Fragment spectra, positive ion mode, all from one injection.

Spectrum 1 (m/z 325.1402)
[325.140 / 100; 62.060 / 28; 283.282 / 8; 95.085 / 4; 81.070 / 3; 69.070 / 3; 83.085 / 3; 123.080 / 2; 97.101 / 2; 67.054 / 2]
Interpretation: Best ion formula, uncertain: C18H22NaO4+. Another ion of the same compound would help confirm this. Observed at 8.1 min.

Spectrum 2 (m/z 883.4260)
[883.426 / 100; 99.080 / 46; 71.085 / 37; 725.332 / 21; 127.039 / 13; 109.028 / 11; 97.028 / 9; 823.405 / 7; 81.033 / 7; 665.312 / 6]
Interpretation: Ion C42H68NaO18+, likely [M+Na]+ of C42H68O18; structure open. This scan alone may not settle the call. Observed at 8.1 min.
Fragment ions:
- m/z 71.085 C5H11+
- m/z 81.033 C5H5O+
- m/z 97.028 C5H5O2+
- m/z 99.080 C6H11O+
- m/z 109.028 C6H5O2+
- m/z 127.039 C6H7O3+
- m/z 665.312 C32H50NaO13+
- m/z 725.332 C34H54NaO15+
- m/z 823.405 C40H64NaO16+
- m/z 883.426 precursor

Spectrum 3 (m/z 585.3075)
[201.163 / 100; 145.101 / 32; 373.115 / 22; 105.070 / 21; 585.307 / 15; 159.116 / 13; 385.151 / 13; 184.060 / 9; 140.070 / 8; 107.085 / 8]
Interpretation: Tentative formulas, best first: C37H42N2NaO3+ (score 0.12, explains 93%); C33H46ClN2O5+ (score 0.08, explains 93%). Small ions: 159.116 C12H15+, 145.101 C11H13+, 140.070 C7H10NO2+, 107.085 C8H11+, 105.070 C8H9+. Observed at 8.2 min.

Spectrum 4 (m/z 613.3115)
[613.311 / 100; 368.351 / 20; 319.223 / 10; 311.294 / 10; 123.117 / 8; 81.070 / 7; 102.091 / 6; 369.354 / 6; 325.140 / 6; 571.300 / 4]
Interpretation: Tentative formulas, best first: C34H49N2O4S2+ (score 0.27, explains 83%). Losses from the precursor: C2H2O to 571.300. Small ions: 123.117 C9H15+, 102.091 C5H12NO+, 81.070 C6H9+. Observed at 8.2 min.

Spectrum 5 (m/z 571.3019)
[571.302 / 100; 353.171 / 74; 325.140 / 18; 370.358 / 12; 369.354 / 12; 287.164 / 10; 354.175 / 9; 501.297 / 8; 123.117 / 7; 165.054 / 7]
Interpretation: Small ions: 123.117 C9H15+. Observed at 8.2 min.

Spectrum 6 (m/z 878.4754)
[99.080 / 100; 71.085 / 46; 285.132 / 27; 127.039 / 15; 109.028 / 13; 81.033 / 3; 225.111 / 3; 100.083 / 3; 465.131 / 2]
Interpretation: Best ion formula, uncertain: C42H72NO18+. Observed at 8.2 min.
Fragment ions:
- m/z 71.085 C5H11+
- m/z 99.080 C6H11O+
- m/z 109.028 C6H5O2+
- m/z 127.039 C6H7O3+
- m/z 285.132 C14H21O6+

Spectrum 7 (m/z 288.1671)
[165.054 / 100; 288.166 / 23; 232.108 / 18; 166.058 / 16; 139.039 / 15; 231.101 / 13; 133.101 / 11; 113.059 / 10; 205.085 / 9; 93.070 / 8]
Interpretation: The ion is C18H23O3+. The selected precursor is its M+1 isotope peak. Observed at 8.3 min.

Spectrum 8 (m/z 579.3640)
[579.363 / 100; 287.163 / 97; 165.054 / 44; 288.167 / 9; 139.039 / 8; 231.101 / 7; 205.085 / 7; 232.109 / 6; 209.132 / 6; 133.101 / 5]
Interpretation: Tentative formulas, best first: C31H51N2O8+ (score 0.13, explains 97%). Small ions: 139.039 C7H7O3+, 133.101 C10H13+. Observed at 8.3 min.

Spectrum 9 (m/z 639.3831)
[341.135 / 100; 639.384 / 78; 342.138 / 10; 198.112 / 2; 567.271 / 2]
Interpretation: Tentative formulas, best first: C33H55N2O10+ (score 0.14, explains 92%). Observed at 8.4 min.

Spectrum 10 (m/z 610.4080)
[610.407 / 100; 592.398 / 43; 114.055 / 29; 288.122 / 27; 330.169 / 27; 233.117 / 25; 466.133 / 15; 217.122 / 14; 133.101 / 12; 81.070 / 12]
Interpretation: Best ion formula, uncertain: C37H56NO6+. This scan alone may not settle the call. Observed at 8.4 min.
Fragment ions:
- m/z 81.070 C6H9+
- m/z 114.055 C5H8NO2+
- m/z 133.101 C10H13+
- m/z 217.122 C14H17O2+
- m/z 233.117 C14H17O3+
- m/z 288.122 C16H18NO4+
- m/z 330.169 C19H24NO4+
- m/z 592.398 C37H54NO5+
- m/z 610.407 precursor

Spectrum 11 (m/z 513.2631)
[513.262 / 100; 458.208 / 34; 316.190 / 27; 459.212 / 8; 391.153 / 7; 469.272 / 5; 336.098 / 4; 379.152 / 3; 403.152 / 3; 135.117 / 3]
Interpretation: Losses from the precursor: CO2 to 469.272. Small ions: 135.117 C10H15+. Observed at 8.4 min.

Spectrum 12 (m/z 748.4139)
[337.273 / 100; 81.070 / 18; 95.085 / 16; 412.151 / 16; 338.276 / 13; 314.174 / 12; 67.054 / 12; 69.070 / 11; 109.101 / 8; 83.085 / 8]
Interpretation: Tentative formulas, best first: C42H58N3O9+ (score 0.13, explains 94%). Small ions: 109.101 C8H13+, 95.085 C7H11+, 83.085 C6H11+, 81.070 C6H9+, 69.070 C5H9+, 67.054 C5H7+. Observed at 8.5 min.

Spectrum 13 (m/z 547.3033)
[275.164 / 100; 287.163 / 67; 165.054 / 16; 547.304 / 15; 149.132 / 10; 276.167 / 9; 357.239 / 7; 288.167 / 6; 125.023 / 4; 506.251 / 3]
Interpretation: Tentative formulas, best first: C26H47N2O8S+ (score 0.33, explains 91%). Small ions: 149.132 C11H17+. Observed at 8.5 min.

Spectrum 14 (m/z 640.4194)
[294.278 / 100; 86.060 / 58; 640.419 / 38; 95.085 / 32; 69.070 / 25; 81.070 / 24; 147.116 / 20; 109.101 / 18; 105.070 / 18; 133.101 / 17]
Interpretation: Best ion formula, uncertain: C38H58NO7+. Observed at 8.5 min.
Fragment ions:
- m/z 69.070 C5H9+
- m/z 81.070 C6H9+
- m/z 86.060 C4H8NO+
- m/z 95.085 C7H11+
- m/z 105.070 C8H9+
- m/z 109.101 C8H13+
- m/z 133.101 C10H13+
- m/z 147.116 C11H15+
- m/z 294.278 C19H36NO+
- m/z 640.419 precursor

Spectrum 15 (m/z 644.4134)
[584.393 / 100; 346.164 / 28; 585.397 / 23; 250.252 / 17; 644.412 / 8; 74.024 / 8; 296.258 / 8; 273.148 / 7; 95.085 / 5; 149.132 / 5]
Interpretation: Best ion formula, uncertain: C37H58NO8+. Observed at 8.6 min.
Fragment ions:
- m/z 74.024 C2H4NO2+
- m/z 95.085 C7H11+
- m/z 149.132 C11H17+
- m/z 250.252 C17H32N+
- m/z 273.148 C17H21O3+
- m/z 296.258 C18H34NO2+
- m/z 346.164 C19H24NO5+
- m/z 584.393 C35H54NO6+
- m/z 644.412 precursor

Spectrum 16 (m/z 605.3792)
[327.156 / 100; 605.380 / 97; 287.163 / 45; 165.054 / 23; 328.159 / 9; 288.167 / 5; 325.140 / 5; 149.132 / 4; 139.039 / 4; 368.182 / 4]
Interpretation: Ion C36H54NaO6+, likely [M+Na]+ of C36H54O6; structure open. Observed at 8.6 min.
Fragment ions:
- m/z 139.039 C7H7O3+
- m/z 149.132 C11H17+
- m/z 165.054 C9H9O3+
- m/z 287.163 C18H23O3+
- m/z 325.140 C18H22NaO4+
- m/z 327.156 C18H24NaO4+
- m/z 605.380 precursor

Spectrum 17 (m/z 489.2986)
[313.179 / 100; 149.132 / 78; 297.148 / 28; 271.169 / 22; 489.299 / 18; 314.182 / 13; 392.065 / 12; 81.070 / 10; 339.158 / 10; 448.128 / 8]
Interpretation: Tentative formulas, best first: C32H41O4+ (score 0.88, explains 72%). Assuming C32H41O4+: fragment formulas: 339.158 C21H23O4+, 313.179 C20H25O3+, 297.148 C19H21O3+, 271.169 C18H23O2+, 149.132 C11H17+, 81.070 C6H9+. Observed at 8.6 min.

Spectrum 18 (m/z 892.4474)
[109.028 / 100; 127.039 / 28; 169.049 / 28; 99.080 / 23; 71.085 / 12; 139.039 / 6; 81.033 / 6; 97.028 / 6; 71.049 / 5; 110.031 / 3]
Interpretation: Best ion formula, uncertain: C42H70NO19+. Observed at 8.6 min.
Fragment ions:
- m/z 71.049 C4H7O+
- m/z 71.085 C5H11+
- m/z 81.033 C5H5O+
- m/z 97.028 C5H5O2+
- m/z 99.080 C6H11O+
- m/z 109.028 C6H5O2+
- m/z 127.039 C6H7O3+
- m/z 139.039 C7H7O3+
- m/z 169.049 C8H9O4+

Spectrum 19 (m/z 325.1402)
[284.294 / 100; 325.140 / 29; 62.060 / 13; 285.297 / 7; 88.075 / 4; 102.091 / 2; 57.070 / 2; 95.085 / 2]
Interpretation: The ion is C18H22NaO4+. Another ion of the same compound would help confirm this. Some main peaks are unassigned, so the spectrum may be mixed. Observed at 8.6 min.

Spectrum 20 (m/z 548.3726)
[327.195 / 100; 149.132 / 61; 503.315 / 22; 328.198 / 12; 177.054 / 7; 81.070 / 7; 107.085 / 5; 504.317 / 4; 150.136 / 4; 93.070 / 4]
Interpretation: Best ion formula, uncertain: C35H50NO4+. This scan alone may not settle the call. Observed at 8.8 min.
Fragment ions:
- m/z 81.070 C6H9+
- m/z 93.070 C7H9+
- m/z 107.085 C8H11+
- m/z 149.132 C11H17+
- m/z 177.054 C10H9O3+
- m/z 327.195 C21H27O3+
- m/z 503.315 C33H43O4+

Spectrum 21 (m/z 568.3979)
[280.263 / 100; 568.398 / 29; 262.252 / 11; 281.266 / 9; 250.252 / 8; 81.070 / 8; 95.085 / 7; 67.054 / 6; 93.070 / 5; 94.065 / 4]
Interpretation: Best ion formula, uncertain: C35H54NO5+. Observed at 8.9 min.
Fragment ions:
- m/z 67.054 C5H7+
- m/z 81.070 C6H9+
- m/z 93.070 C7H9+
- m/z 94.065 C6H8N+
- m/z 95.085 C7H11+
- m/z 250.252 C17H32N+
- m/z 262.252 C18H32N+
- m/z 280.263 C18H34NO+
- m/z 568.398 precursor

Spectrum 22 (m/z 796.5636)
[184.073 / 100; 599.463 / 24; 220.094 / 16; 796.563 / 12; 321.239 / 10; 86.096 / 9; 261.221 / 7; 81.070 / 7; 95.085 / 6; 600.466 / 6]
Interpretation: Small ions: 95.085 C7H11+, 86.096 C5H12N+, 81.070 C6H9+. Observed at 9.0 min.

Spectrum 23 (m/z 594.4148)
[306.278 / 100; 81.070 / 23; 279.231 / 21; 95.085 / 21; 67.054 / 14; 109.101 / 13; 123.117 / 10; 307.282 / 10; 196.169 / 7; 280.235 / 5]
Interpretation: Tentative formulas, best first: C37H56NO5+ (score 0.49, explains 91%). Small ions: 123.117 C9H15+, 109.101 C8H13+, 95.085 C7H11+, 81.070 C6H9+, 67.054 C5H7+. Observed at 9.0 min.

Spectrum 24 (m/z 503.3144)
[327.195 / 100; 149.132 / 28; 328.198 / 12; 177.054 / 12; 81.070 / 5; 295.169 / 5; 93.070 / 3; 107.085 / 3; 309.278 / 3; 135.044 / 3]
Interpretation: Tentative formulas, best first: C33H43O4+ (score 0.87, explains 88%). Assuming C33H43O4+: main product ions: 327.195 C21H27O3+, 295.169 C20H23O2+, 177.054 C10H9O3+, 149.132 C11H17+, 81.070 C6H9+. Observed at 9.0 min.

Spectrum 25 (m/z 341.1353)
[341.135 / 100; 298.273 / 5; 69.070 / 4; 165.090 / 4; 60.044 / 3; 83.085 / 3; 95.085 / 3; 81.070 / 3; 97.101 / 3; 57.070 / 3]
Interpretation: Small ions: 97.101 C7H13+, 95.085 C7H11+, 83.085 C6H11+, 81.070 C6H9+, 69.070 C5H9+, 60.044 C2H6NO+, 57.070 C4H9+. Observed at 9.0 min.

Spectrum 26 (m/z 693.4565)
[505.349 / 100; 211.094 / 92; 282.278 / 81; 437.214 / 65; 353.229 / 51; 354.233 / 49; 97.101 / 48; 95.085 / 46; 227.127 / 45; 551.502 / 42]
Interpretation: Best ion formula, uncertain: C37H66NaO10+. Observed at 9.1 min.
Fragment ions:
- m/z 95.085 C7H11+
- m/z 97.101 C7H13+
- m/z 211.094 C9H16NaO4+
- m/z 227.127 C12H19O4+
- m/z 353.229 C18H34NaO5+
- m/z 354.233 C27H30+•
- m/z 437.214 C21H34NaO8+
- m/z 505.349 C28H50NaO6+

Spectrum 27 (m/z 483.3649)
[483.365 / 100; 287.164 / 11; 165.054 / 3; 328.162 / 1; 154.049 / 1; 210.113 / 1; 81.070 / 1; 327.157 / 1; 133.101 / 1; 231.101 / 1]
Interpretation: The ion is C26H52NaO6+. Another ion of the same compound would help confirm this. Observed at 9.1 min.

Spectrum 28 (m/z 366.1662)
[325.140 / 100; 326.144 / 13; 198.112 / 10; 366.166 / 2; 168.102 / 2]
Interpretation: Best ion formula, uncertain: C20H25NNaO4+. Observed at 9.1 min.
Fragment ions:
- m/z 198.112 C10H16NO3+
- m/z 325.140 C18H22NaO4+
- m/z 366.166 precursor

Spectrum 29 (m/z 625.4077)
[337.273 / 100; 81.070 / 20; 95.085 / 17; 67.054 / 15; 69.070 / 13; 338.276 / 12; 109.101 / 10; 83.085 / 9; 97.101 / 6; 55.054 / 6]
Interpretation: Tentative formulas, best first: C38H57O7+ (score 0.79, explains 94%). The first would be C38H56O7 as [M+H]+. Assuming C38H57O7+: peaks explained: 337.273 C21H37O3+, 109.101 C8H13+, 97.101 C7H13+, 95.085 C7H11+, 83.085 C6H11+, 81.070 C6H9+, 69.070 C5H9+, 67.054 C5H7+, 55.054 C4H7+. Observed at 9.2 min.

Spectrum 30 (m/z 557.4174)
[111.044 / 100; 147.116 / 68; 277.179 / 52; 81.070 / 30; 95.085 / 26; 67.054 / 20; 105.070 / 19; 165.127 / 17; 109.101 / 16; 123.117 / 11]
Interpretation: Tentative formulas, best first: C35H57O5+ (score 0.49, explains 97%). Small ions: 165.127 C11H17O+, 147.116 C11H15+, 123.117 C9H15+, 111.044 C6H7O2+, 109.101 C8H13+, 105.070 C8H9+, 95.085 C7H11+, 81.070 C6H9+, 67.054 C5H7+. Observed at 9.2 min.

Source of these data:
Organism or sample type: Alternaria
Instrument: Q Exactive
Study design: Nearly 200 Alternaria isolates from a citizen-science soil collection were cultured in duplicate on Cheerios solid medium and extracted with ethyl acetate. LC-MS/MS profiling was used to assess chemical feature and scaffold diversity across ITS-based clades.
Extract: ethyl acetate
Time: 3 weeks
Material: fungal culture extract
Method: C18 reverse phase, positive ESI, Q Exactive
Study: Chemical and Genetic Fungal Diversity
Repository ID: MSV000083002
